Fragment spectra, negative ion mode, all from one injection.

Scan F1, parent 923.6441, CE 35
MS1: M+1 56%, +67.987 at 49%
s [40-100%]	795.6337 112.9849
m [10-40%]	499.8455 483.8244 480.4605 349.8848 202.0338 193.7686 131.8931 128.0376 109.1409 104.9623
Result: Tentative composition C49H93N2NaO10P-. Another ion of the same compound would help confirm this. (p = 0.66). RT 8.5 min.
Peak assignments: 112.9849 C2H2NaO4-

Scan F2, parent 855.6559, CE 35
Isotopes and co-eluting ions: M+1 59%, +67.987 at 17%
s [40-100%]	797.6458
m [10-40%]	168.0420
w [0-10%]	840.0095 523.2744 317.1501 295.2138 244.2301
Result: Ion C48H92N2O8P-, likely [M+CH3COO]- of C46H89N2O6P; structure open. This scan alone may not settle the call. (p = 0.75). RT 8.6 min.
Peak assignments: 168.0420 C4H11NO4P-

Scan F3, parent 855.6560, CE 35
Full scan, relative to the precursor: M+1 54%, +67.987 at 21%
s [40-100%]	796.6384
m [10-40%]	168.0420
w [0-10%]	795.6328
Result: Tentative composition C48H92N2O8P-. This scan alone may not settle the call. (p = 0.83). RT 8.5 min.
Peak assignments: 168.0420 C4H11NO4P-

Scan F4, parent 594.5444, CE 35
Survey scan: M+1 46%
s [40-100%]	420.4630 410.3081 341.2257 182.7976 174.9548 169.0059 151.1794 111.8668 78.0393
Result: Tentative composition C37H72NO4-. Another ion of the same compound would help confirm this. Some main peaks are unassigned, so the spectrum may be mixed. RT 8.5 min.

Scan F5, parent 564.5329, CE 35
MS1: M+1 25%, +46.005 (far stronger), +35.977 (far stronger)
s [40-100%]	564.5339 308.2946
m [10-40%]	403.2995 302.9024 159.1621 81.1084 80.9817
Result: A weak lead: Cer 36:1;O2, C36H71NO3, [M-H]-. Another ion of the same compound would help confirm this. (p = 0.54). RT 8.6 min.
Peak assignments: 564.5339 precursor | 308.2946 C20H38NO-

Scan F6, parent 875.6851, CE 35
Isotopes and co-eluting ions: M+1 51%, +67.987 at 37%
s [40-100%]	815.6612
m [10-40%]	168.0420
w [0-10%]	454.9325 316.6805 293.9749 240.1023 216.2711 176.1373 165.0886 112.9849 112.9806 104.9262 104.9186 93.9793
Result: A weak lead: SM 42:1;O3, C47H95N2O7P, [M+HCOO]-. (p = 0.69). RT 8.6 min.
Peak assignments: 815.6612 C46H92N2O7P- loss of C2H4O2 | 168.0420 C4H11NO4P-

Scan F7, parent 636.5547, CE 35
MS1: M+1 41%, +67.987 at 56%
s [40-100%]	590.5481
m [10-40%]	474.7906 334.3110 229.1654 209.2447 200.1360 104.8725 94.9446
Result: Tentative composition C39H74NO5-. (p = 0.80). RT 8.6 min.
Peak assignments: 590.5481 C38H72NO3- loss of CH2O2 | 334.3110 C22H40NO-

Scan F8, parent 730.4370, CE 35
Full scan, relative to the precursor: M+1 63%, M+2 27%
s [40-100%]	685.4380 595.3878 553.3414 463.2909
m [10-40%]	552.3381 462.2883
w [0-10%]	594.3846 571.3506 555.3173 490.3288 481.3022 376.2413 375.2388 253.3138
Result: Tentative formulas, best first: C37H64NO13-, score 0.20. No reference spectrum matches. RT 8.5 min.

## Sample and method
Sample origin: Homo sapiens
MS platform: Obitrap ID-X Tribrid
Study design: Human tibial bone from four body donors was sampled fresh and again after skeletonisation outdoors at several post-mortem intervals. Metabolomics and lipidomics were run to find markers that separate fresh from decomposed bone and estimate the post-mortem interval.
Material: tibial bone
Clinical group: deceased body donor
Method: HILIC, negative ESI, metabolomics
Decomposition stage: Fresh
Time: 2-10 days (fresh, pre-placement)
Dataset: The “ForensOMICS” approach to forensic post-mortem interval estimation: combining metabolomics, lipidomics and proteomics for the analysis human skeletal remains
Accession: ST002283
